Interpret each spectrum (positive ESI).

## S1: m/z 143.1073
97.1022 18 C7H13+ (CH2O2 lost)
107.0844 8 C8H11+ (2 H2O lost)
108.0845 16
125.0149 23
125.0960 32 C8H13O+ (H2O lost)
143.1058 100 precursor
Result: C8H15O2+; most likely C8H14O2 as [M+H]+. No structure assigned. Estimated probability 0.89. Observed at 72 s.
Structure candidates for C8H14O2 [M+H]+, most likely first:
  25% CCCC1CCCC(=O)O1
  15% gamma-Octanolactone, CCCCC1CCC(=O)O1
  9% 4-butyl-2-methylidene-1,3-dioxolane, C=C1OCC(CCCC)O1
  51% none of these

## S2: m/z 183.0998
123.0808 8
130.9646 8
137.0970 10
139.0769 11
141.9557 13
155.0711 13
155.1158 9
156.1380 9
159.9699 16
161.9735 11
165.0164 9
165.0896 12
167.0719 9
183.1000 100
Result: Tentative composition C10H15O3+. A better scan would help confirm this. Observed at 73 s.

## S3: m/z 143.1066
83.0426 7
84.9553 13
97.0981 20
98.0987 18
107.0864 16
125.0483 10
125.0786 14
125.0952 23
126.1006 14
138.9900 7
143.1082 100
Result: C8H15O2+; most likely C8H14O2 as [M+H]+. No structure assigned. Observed at 74 s.

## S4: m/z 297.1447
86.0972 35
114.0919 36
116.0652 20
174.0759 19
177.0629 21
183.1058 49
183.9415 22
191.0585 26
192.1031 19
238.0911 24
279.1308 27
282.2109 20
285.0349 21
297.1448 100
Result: Low-mass fragments fit 86.0972 C5H12N+. Candidate ion formulas, none certain: C14H21N2O5+, score 0.37. Observed at 75 s.

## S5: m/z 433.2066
106.0507 17 C3H8NO3+
132.0815 17 C9H10N+
167.0668 16
187.9360 19
188.0716 100 C11H10NO2+
202.1004 18
205.0583 15
205.0986 81 C11H13N2O2+
229.1093 16
231.1698 16
255.0596 15
331.2484 16
363.0008 17
431.2137 15
Result: Tentative composition C26H29N2O4+. A better scan would help confirm this. Estimated probability 0.67. Observed at 75 s.

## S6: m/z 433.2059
151.0675 14
173.1182 14 C9H17O3+
188.0711 100 C11H10NO2+
189.0766 22
205.0976 83 C11H13N2O2+
206.1026 13
223.0906 13 C7H15N2O6+
229.1165 20
250.0529 15
251.1027 13 C12H15N2O4+ (C9H14N2O2 lost)
340.1734 15 C17H26NO6+ (C4H3N3 lost)
373.2061 18
381.8775 16
431.2698 14
Result: C21H29N4O6+; most likely C21H28N4O6 as [M+H]+. No structure assigned. A better scan would help confirm this. Estimated probability 0.85. Observed at 77 s.

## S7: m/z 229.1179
105.0360 20
114.0913 31 C6H12NO+ (C4H5NO3 lost)
116.0700 19 C5H10NO2+ (C5H7NO2 lost)
118.0867 21 C5H12NO2+ (C5H5NO2 lost)
150.0925 19 C9H12NO+ (CH5NO3 lost)
151.0771 18 C9H11O2+ (CH6N2O2 lost)
165.0115 23
169.0866 32 C9H13O3+ (CH4N2O lost)
175.1128 20
183.1130 40 C9H15N2O2+ (CH2O2 lost)
186.1147 24 C9H16NO3+ (HNCO lost)
187.0937 22
211.1053 19 C10H15N2O3+ (H2O lost)
229.1203 100 precursor
Result: Tentative composition C10H17N2O4+. Estimated probability 0.59. Observed at 79 s.
Structure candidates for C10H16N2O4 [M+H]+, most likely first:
  18% Pyroglutamylvaline, CC(C)C(NC(=O)C1CCC(=O)N1)C(=O)O
  82% none of these

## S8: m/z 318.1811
114.0955 10
126.0928 11 C7H12NO+ (C10H12N2O2 lost)
141.0898 8
143.1172 9 C7H15N2O+ (C10H9NO2 lost)
146.0595 14 C9H8NO+ (C8H16N2O2 lost)
157.1090 9
161.0928 8 C6H13N2O3+ (C11H11N lost)
163.0755 10 C10H11O2+ (C7H13N3O lost)
187.0662 9
188.0704 100 C11H10NO2+ (C6H14N2O lost)
189.0690 16 C15H9+ (C2H15N3O3 lost)
189.0927 10 C12H13O2+ (C5H11N3O lost)
205.0998 39 C16H13+ (CH11N3O3 lost)
270.1321 8
Result: [M+H]+ of C17H23N3O3; a weak lead is Leu-Trp, CC(C)CC(N)C(=O)NC(Cc1c[nH]c2ccccc12)C(=O)O or something close to it. Estimated probability 0.57. Observed at 79 s.

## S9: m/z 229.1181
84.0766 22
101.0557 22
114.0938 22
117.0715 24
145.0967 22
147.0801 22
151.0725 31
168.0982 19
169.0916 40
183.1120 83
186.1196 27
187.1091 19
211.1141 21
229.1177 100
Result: Ion formula C10H17N2O4+; adduct and structure open. A better scan would help confirm this. Observed at 80 s.

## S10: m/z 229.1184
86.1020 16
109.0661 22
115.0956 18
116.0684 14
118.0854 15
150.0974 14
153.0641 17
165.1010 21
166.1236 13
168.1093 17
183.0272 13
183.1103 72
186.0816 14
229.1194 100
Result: Ion formula C10H17N2O4+; adduct and structure open. A better scan would help confirm this. Observed at 81 s.

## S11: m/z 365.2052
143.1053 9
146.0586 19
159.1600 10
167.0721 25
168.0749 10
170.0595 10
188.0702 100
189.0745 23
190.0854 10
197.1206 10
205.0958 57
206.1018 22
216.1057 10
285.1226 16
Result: Low-mass fragments fit 159.1600 C7H19N4+. Candidate ion formulas, none certain: C19H29N2O5+, score 0.15. Observed at 82 s.

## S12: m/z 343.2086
110.0730 9
114.0636 8
114.0922 12
127.0720 8 C5H12NaO2+
129.1027 8
160.0784 8
182.0813 8
183.0996 100
184.1026 9
193.9987 10
201.1078 8 C8H18NaO4+ (C8H14O2 lost)
229.1349 10
233.0754 9
299.0350 8
Result: Ion formula C16H32NaO6+; adduct and structure open. A better scan would help confirm this. Estimated probability 0.95. Observed at 82 s.

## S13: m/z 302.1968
85.0693 3
101.0618 5
102.0923 20 C5H12NO+
107.0725 3
123.1158 10 C9H15+ (C6H13NO5 lost)
151.0799 2
180.1104 2
184.1715 7 C11H22NO+ (C4H6O4 lost)
205.0957 2
224.0646 3
246.0948 3
246.9923 3
263.0538 3
302.1970 100 precursor
Result: [M+H]+ of C15H27NO5; best candidate, uncertain: CC1(C)CC(OC(=O)CCC(=O)O)CC(C)(C)N1CCO. A better scan would help confirm this. Estimated probability 0.57. Observed at 83 s.
Structure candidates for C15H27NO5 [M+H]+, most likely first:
  57% CC1(C)CC(OC(=O)CCC(=O)O)CC(C)(C)N1CCO
  4% CC1(C)CC(O)CC(C)(C)N1CCOC(=O)CCC(=O)O
  3% CCON1C(C)(C)CC(OC(=O)CCC(=O)O)CC1(C)C
  3% CC(O)N1C(C)(C)CC(OC(=O)CCC(=O)O)CC1(C)C
  33% none of these

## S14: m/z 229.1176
84.0347 21
114.0928 21 C6H12NO+ (C4H5NO3 lost)
115.0955 35
118.0873 34 C5H12NO2+ (C5H5NO2 lost)
127.1102 27 C8H15O+ (C2H2N2O3 lost)
149.0601 25 C9H9O2+ (CH8N2O2 lost)
152.0336 22 C7H6NO3+ (C3H11NO lost)
152.1098 21
167.0748 21
169.0874 32 C9H13O3+ (CH4N2O lost)
183.1110 60 C9H15N2O2+ (CH2O2 lost)
211.1103 26 C10H15N2O3+ (H2O lost)
213.1707 21
229.1185 100 precursor
Result: C10H17N2O4+; most likely C10H16N2O4 as [M+H]+. No structure assigned. A better scan would help confirm this. Estimated probability 0.82. Observed at 83 s.
Structure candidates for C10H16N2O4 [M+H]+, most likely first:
  35% Pyroglutamylvaline, CC(C)C(NC(=O)C1CCC(=O)N1)C(=O)O
  65% none of these

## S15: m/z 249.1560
99.0576 20
136.0716 100 C6H11NNaO+ (C6H11NO lost)
137.0807 13
143.0861 10 C11H11+ (CH11N2NaO2 lost)
149.1011 13
154.0857 16
183.1267 18
215.1346 21
230.1384 12
232.0396 12
233.1269 8 C11H18N2NaO2+ (CH4 lost)
Result: Ion formula C12H22N2NaO2+; adduct and structure open. A better scan would help confirm this. Estimated probability 0.95. Observed at 86 s.

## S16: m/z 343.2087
102.0932 9
109.0368 11
114.0762 8
114.0924 28
166.1234 8
181.0842 14
183.0978 100 C8H16NaO3+ (C8H16O3 lost)
184.1049 21
185.1063 10
199.1048 10
202.1116 10
203.1151 9
229.1531 8
233.0746 8
Result: Ion formula C16H32NaO6+; adduct and structure open. A better scan would help confirm this. Estimated probability 0.94. Observed at 87 s.

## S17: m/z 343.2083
119.0513 10
131.1243 10
163.0725 12
169.0832 10 C7H14NaO3+ (C9H18O3 lost)
175.1127 11 C12H15O+ (C4H17NaO5 lost)
183.0984 100 C8H16NaO3+ (C8H16O3 lost)
184.1056 11
185.1047 13
227.0732 10
229.1169 16
229.1546 10
296.2038 17
303.0880 10
341.1364 11
Result: Tentative composition C16H32NaO6+. Estimated probability 0.59. Observed at 90 s.

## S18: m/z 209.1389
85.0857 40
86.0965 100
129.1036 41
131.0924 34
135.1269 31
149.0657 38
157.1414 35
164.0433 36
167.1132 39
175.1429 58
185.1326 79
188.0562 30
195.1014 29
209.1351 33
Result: Precursor loses C6H6 to 131.0924. Low-mass fragments fit 86.0965 C5H12N+. Observed at 95 s.

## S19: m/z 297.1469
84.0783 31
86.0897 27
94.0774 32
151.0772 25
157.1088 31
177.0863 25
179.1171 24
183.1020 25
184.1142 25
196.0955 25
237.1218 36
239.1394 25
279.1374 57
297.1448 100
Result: Precursor loses H2O to 279.1374. Observed at 99 s.

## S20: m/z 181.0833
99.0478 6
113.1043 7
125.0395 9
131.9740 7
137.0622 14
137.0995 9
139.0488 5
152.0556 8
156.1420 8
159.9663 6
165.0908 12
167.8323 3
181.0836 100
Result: Ion formula C8H14NaO3+; adduct and structure open. This ion alone may not settle the call. Observed at 101 s.

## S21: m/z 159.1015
86.0603 12
95.0866 9 C7H11+ (CH2O2 + H2O lost)
97.0639 17 C6H9O+ (C2H6O2 lost)
98.0672 13
99.0798 13 C6H11O+ (C2H4O2 lost)
104.1338 12
110.9145 12
111.0781 11
123.0762 15
141.0630 12
141.0915 100 C8H13O2+ (H2O lost)
142.0767 16
142.0931 13
159.1023 46 precursor
Result: C8H15O3+; most likely C8H14O3 as [M+H]+. No structure assigned. A better scan would help confirm this. Estimated probability 0.82. Observed at 101 s.

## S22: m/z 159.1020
80.0699 16
95.0886 28
97.0648 41 C6H9O+ (C2H6O2 lost)
100.0811 17
107.0848 13
113.0980 13 C7H13O+ (CH2O2 lost)
113.9680 13
114.0488 14
123.0809 15 C8H11O+ (2 H2O lost)
125.0975 15
140.0769 15
141.0904 100 C8H13O2+ (H2O lost)
144.0790 14
159.0998 26 precursor
Result: Tentative composition C8H15O3+. Estimated probability 0.89. Observed at 102 s.

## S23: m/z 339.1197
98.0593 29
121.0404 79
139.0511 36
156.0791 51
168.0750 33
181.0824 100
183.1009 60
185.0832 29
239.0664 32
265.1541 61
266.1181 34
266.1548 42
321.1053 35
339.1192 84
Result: Candidate ion formulas, none certain: C12H23N2O7S+, score 0.15. Observed at 103 s.

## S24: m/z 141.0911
95.0869 58 C7H11+ (CH2O2 lost)
97.0659 26 C6H9O+ (C2H4O lost)
107.0847 17
121.0412 11
123.0838 19
125.0951 19
141.0904 100 precursor
Result: Ion formula C8H13O2+; adduct and structure open. A better scan would help confirm this. Estimated probability 0.94. Observed at 104 s.

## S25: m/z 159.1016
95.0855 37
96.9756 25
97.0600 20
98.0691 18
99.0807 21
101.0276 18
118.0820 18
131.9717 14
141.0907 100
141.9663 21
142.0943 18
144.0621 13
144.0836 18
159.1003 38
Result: Tentative composition C8H15O3+. Observed at 104 s.

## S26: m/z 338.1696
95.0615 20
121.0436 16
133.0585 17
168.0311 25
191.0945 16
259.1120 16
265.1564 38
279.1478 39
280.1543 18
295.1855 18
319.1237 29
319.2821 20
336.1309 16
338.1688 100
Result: Low-mass fragments fit 95.0615 C5H7N2+. Observed at 105 s.

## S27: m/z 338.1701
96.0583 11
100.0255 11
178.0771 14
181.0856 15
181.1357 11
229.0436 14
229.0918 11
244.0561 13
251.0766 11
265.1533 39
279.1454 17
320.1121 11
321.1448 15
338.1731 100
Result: Precursor loses NH3 to 321.1448. Candidate ion formulas, none certain: C16H24N3O5+, score 0.51. Top candidate: [M+H]+ of C16H23N3O5. Assuming C16H24N3O5+: assigned ions: 321.1448 C16H21N2O5+, 265.1533 C14H21N2O3+, 181.1357 C10H17N2O+, 181.0856 C10H13O3+. Observed at 106 s.

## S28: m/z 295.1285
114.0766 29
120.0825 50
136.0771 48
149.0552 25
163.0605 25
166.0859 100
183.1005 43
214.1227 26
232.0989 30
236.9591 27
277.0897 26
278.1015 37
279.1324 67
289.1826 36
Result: Precursor loses NH3 to 278.1015, C5H7NO3 to 166.0859. Candidate ion formulas, none certain: C14H19N2O5+, score 0.77. Top candidate: [M+H]+ of C14H18N2O5. Assuming C14H19N2O5+: fragment formulas: 278.1015 C14H16NO5+, 232.0989 C13H14NO3+, 183.1005 C10H15O3+, 166.0859 C9H12NO2+, 163.0605 C6H11O5+, 149.0552 C4H9N2O4+, 136.0771 C8H10NO+, 120.0825 C8H10N+. Observed at 111 s.

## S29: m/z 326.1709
124.0879 5 C6H10N3+
135.0784 5
155.0714 4 C8H11O3+ (C7H13N3O2 lost)
156.0759 18 C6H10N3O2+ (C9H14O3 lost)
165.0704 6 C13H9+ (C2H15N3O5 lost)
165.1046 5
181.0792 5
217.1170 4 C9H17N2O4+ (C6H7NO lost)
249.2666 4
264.1670 12
280.1632 5 C14H22N3O3+ (CH2O2 lost)
309.2246 5
315.0970 5
326.1721 100 precursor
Result: C15H24N3O5+; most likely C15H23N3O5 as [M+H]+. No structure assigned. A better scan would help confirm this. Estimated probability 0.75. Observed at 112 s.
Structure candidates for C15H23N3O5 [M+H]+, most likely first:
  14% O=C(O)CCCCCCCC(=O)NC(Cc1cnc[nH]1)C(=O)O (in silico)
  86% none of these

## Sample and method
Source: Homo sapiens
Instrument: maXis
Preparation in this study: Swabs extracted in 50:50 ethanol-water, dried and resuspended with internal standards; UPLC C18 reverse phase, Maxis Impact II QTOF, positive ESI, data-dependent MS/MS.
Material: skin swab, upper back
Time: Week 11
Method: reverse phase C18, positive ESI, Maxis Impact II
Clinical group: healthy
Data set: Lululemon clothes study
Tags: clothes, beauty
Repository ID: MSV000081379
